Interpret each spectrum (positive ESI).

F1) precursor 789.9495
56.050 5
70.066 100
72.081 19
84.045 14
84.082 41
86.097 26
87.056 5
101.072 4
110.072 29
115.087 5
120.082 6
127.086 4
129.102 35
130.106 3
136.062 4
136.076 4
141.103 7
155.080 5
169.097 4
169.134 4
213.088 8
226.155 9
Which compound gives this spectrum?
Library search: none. Formula: undetermined. Low-mass fragments fit 115.087 C5H11N2O+, 86.097 C5H12N+, 84.082 C5H10N+, 84.045 C4H6NO+, 72.081 C4H10N+, 70.066 C4H8N+. Commonly read as 86.097 (leucine or isoleucine immonium), 84.082 (lysine or pipecolate immonium), 70.066 (proline immonium), though other structures fit.

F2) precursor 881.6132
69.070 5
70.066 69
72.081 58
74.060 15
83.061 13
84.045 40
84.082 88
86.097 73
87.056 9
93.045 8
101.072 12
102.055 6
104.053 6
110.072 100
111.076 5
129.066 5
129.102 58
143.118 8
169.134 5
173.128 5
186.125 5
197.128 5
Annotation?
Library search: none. Formula: undetermined. Low-mass fragments fit 169.134 C9H17N2O+, 143.118 C7H15N2O+, 129.066 C5H9N2O2+, 102.055 C4H8NO2+, 101.072 C4H9N2O+, 93.045 C5H5N2+, 87.056 C3H7N2O+, 86.097 C5H12N+, 84.082 C5H10N+, 84.045 C4H6NO+, 83.061 C4H7N2+, 74.060 C3H8NO+, 72.081 C4H10N+, 70.066 C4H8N+, 69.070 C5H9+. Commonly read as 86.097 (leucine or isoleucine immonium), 84.082 (lysine or pipecolate immonium), 84.045 (glutamate or glutamine fragment), though other structures fit.

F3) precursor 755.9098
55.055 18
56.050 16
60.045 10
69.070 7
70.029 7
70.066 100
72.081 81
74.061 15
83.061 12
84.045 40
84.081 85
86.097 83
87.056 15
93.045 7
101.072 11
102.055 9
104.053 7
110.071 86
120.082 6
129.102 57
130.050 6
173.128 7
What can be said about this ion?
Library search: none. Formula: undetermined. Low-mass fragments fit 130.050 C5H8NO3+, 110.071 C5H8N3+, 102.055 C4H8NO2+, 101.072 C4H9N2O+, 93.045 C5H5N2+, 87.056 C3H7N2O+, 86.097 C5H12N+, 84.081 C5H10N+, 84.045 C4H6NO+, 83.061 C4H7N2+, 74.061 C3H8NO+, 72.081 C4H10N+, 70.066 C4H8N+, 70.029 C3H4NO+, 69.070 C5H9+, 60.045 C2H6NO+, 56.050 C3H6N+, 55.055 C4H7+. Commonly read as 110.071 (histidine immonium), 86.097 (leucine or isoleucine immonium), 84.081 (lysine or pipecolate immonium), though other structures fit.

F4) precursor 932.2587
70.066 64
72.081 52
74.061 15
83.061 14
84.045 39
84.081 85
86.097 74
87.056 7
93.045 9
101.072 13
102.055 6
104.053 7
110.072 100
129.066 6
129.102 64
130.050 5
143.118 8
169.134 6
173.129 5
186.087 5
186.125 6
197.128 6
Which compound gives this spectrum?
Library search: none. Formula: undetermined. Low-mass fragments fit 173.129 C8H17N2O2+, 169.134 C9H17N2O+, 143.118 C7H15N2O+, 130.050 C5H8NO3+, 129.066 C5H9N2O2+, 102.055 C4H8NO2+, 101.072 C4H9N2O+, 93.045 C5H5N2+, 87.056 C3H7N2O+, 86.097 C5H12N+, 84.081 C5H10N+, 83.061 C4H7N2+, 74.061 C3H8NO+, 72.081 C4H10N+, 70.066 C4H8N+. Commonly read as 86.097 (leucine or isoleucine immonium), 84.081 (lysine or pipecolate immonium), 70.066 (proline immonium), though other structures fit.

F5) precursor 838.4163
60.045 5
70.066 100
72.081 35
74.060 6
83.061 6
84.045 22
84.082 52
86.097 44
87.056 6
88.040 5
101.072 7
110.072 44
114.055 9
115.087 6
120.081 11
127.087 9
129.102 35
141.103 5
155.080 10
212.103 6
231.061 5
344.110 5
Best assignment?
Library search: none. Formula: undetermined. Low-mass fragments fit 115.087 C5H11N2O+, 114.055 C5H8NO2+, 101.072 C4H9N2O+, 88.040 C3H6NO2+, 87.056 C3H7N2O+, 86.097 C5H12N+, 84.082 C5H10N+, 84.045 C4H6NO+, 83.061 C4H7N2+, 74.060 C3H8NO+, 72.081 C4H10N+, 70.066 C4H8N+. Commonly read as 86.097 (leucine or isoleucine immonium), 84.082 (lysine or pipecolate immonium), 84.045 (glutamate or glutamine fragment), though other structures fit.

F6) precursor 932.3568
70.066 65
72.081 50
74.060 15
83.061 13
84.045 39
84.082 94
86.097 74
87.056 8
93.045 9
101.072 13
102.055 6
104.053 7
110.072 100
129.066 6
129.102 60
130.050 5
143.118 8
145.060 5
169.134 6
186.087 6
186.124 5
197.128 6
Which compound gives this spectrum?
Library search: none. Formula: undetermined. Low-mass fragments fit 169.134 C9H17N2O+, 143.118 C7H15N2O+, 130.050 C5H8NO3+, 129.066 C5H9N2O2+, 102.055 C4H8NO2+, 101.072 C4H9N2O+, 93.045 C5H5N2+, 87.056 C3H7N2O+, 86.097 C5H12N+, 84.082 C5H10N+, 84.045 C4H6NO+, 83.061 C4H7N2+, 74.060 C3H8NO+, 72.081 C4H10N+, 70.066 C4H8N+. Commonly read as 86.097 (leucine or isoleucine immonium), 84.082 (lysine or pipecolate immonium), 84.045 (glutamate or glutamine fragment), though other structures fit.

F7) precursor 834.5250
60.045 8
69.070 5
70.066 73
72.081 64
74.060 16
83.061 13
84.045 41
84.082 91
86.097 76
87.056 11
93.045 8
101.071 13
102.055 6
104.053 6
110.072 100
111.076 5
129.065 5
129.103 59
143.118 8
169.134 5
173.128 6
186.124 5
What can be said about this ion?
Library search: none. Formula: undetermined. Low-mass fragments fit 169.134 C9H17N2O+, 129.065 C5H9N2O2+, 102.055 C4H8NO2+, 101.071 C4H9N2O+, 93.045 C5H5N2+, 87.056 C3H7N2O+, 86.097 C5H12N+, 84.082 C5H10N+, 84.045 C4H6NO+, 74.060 C3H8NO+, 72.081 C4H10N+, 70.066 C4H8N+, 69.070 C5H9+, 60.045 C2H6NO+. Commonly read as 86.097 (leucine or isoleucine immonium), 84.082 (lysine or pipecolate immonium), 84.045 (glutamate or glutamine fragment), though other structures fit.

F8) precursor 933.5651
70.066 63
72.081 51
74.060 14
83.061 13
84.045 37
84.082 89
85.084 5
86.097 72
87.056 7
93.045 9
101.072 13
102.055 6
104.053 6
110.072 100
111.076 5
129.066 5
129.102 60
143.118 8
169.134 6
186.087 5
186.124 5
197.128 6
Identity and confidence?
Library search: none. Formula: undetermined. Low-mass fragments fit 169.134 C9H17N2O+, 143.118 C7H15N2O+, 129.066 C5H9N2O2+, 102.055 C4H8NO2+, 101.072 C4H9N2O+, 93.045 C5H5N2+, 87.056 C3H7N2O+, 86.097 C5H12N+, 84.082 C5H10N+, 84.045 C4H6NO+, 83.061 C4H7N2+, 74.060 C3H8NO+, 72.081 C4H10N+, 70.066 C4H8N+. Commonly read as 86.097 (leucine or isoleucine immonium), 84.082 (lysine or pipecolate immonium), 84.045 (glutamate or glutamine fragment), though other structures fit.

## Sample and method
Organism listed for the study: Rattus norvegicus
Instrument: Thermo Q Exactive HF-X Orbitrap
Method: positive ion mode, reversed phase HSS T3
Sample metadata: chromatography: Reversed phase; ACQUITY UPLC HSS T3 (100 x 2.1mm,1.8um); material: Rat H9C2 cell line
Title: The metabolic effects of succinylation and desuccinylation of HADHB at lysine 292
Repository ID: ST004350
